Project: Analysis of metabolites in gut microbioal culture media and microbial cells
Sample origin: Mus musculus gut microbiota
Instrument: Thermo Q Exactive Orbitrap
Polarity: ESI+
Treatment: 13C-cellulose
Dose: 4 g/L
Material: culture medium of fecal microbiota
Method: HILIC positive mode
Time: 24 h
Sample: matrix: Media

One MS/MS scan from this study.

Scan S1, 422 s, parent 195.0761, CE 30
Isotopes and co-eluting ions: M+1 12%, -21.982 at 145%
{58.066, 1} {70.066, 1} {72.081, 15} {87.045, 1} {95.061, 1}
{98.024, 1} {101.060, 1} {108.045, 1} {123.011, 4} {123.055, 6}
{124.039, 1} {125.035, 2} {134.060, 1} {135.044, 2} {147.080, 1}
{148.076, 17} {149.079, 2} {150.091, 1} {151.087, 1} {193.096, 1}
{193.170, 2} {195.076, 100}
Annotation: Composition C9H11N2O3+; not identified further.
